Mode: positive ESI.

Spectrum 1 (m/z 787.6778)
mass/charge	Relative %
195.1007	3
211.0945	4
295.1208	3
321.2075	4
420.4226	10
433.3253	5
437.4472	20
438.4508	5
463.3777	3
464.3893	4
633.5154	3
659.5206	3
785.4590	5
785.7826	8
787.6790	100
Tentative composition C50H91O6+. This scan alone may not settle the call. Elutes at 658 s.

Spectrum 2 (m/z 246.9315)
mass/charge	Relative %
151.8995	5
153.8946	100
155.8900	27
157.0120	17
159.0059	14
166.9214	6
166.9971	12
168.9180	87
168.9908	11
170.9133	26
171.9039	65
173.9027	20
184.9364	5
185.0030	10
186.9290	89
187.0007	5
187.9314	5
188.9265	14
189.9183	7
Reads as inorganic or metal-containing ion. (p = 0.80). Elutes at 710 s.

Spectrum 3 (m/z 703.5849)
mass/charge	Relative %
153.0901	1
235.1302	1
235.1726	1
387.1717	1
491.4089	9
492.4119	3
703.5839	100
Tentative composition C42H80NaO6+. Elutes at 645 s.
Annotated peaks: 703.5839: C42H80NaO6+ precursor; 235.1302: C12H20NaO3+

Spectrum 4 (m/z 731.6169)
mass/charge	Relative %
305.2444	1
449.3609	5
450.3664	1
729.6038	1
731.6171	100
Ion C44H84NaO6+, likely [M+Na]+ of C44H84O6; structure open. This scan alone may not settle the call. (p = 0.82). Elutes at 650 s.
Annotated peaks: 731.6171: C44H84NaO6+ precursor; 449.3609: C26H50NaO4+; 305.2444: C18H34NaO2+

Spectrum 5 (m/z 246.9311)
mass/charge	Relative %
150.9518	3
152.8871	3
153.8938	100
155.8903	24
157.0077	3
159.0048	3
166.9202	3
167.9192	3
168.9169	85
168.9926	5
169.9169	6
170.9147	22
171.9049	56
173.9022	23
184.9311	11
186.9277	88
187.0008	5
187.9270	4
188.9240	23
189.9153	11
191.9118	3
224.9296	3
Reads as inorganic or metal-containing ion. (p = 0.80). Elutes at 675 s.

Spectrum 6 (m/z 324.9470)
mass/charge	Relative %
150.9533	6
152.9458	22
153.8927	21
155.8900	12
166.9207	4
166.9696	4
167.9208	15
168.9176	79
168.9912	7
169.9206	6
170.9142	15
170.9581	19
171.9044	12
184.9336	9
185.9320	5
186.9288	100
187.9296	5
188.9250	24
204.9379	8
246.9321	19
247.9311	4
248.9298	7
Reads as inorganic or metal-containing ion. (p = 0.80). Elutes at 685 s.

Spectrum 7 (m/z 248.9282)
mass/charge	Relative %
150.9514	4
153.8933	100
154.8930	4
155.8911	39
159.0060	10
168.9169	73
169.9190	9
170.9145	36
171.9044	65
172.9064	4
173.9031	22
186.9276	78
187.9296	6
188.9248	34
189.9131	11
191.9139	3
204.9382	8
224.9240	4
Reads as inorganic or metal-containing ion. (p = 0.80). Elutes at 676 s.

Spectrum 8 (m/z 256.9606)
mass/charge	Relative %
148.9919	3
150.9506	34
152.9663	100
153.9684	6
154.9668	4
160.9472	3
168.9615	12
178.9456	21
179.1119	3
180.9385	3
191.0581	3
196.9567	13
Reads as inorganic or metal-containing ion. (p = 0.80). Elutes at 674 s.

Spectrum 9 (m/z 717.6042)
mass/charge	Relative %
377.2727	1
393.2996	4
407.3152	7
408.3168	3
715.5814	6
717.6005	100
Tentative composition C45H81O6+. (p = 0.57). Elutes at 626 s.
Annotated peaks: 717.6005: C45H81O6+ precursor; 407.3152: C25H43O4+; 393.2996: C24H41O4+

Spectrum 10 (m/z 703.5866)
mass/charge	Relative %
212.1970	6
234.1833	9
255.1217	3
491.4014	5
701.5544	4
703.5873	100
Tentative composition C42H80NaO6+. This scan alone may not settle the call. Elutes at 639 s.

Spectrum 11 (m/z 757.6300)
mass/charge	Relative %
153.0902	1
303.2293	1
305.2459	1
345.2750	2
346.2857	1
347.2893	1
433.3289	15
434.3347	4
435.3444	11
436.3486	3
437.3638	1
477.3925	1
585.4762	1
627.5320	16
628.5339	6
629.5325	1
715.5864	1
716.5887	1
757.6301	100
Tentative composition C46H86NaO6+. Elutes at 630 s.
Annotated peaks: 757.6301: C46H86NaO6+ precursor; 715.5864: C43H80NaO6+ (loss of C3H6); 627.5320: C39H72NaO4+; 435.3444: C25H48NaO4+; 433.3289: C25H46NaO4+; 305.2459: C18H34NaO2+; 303.2293: C18H32NaO2+; 153.0902: C9H13O2+

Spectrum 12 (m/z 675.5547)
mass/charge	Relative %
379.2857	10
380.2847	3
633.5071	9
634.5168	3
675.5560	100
Tentative composition C40H76NaO6+. This scan alone may not settle the call. (p = 0.78). Elutes at 615 s.
Annotated peaks: 675.5560: C40H76NaO6+ precursor; 633.5071: C37H70NaO6+ (loss of C3H6); 379.2857: C23H39O4+

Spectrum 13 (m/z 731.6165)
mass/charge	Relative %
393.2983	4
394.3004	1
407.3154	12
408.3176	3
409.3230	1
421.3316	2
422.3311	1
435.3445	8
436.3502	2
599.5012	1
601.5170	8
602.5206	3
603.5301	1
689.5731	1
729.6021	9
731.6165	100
Tentative composition C44H84NaO6+. This scan alone may not settle the call. (p = 0.73). Elutes at 618 s.
Annotated peaks: 731.6165: C44H84NaO6+ precursor; 689.5731: C41H78NaO6+ (loss of C3H6); 601.5170: C37H70NaO4+; 599.5012: C37H68NaO4+; 435.3445: C25H48NaO4+; 421.3316: C26H45O4+; 393.2983: C22H42NaO4+

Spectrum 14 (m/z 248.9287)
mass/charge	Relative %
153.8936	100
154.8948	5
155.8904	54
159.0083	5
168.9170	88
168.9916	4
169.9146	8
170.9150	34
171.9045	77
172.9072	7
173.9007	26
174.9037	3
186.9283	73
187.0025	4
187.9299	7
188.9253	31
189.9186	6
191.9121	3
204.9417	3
Reads as inorganic or metal-containing ion. (p = 0.80). Elutes at 692 s.

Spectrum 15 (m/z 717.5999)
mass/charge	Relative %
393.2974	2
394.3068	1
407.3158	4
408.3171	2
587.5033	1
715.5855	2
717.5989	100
Tentative composition C43H82NaO6+. Elutes at 627 s.
Annotated peaks: 717.5989: C43H82NaO6+ precursor; 587.5033: C36H68NaO4+; 407.3158: C25H43O4+; 393.2974: C22H42NaO4+

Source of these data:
Acquired on: maXis
Material: synthetic acyl ester mixture with fatty acid C7:0
Run type: standard
Method: LC-MS/MS, maXis Q-ToF, positive mode
Study: Synthetic mixtures of acyl esters
Keywords: acyl esters, lipid
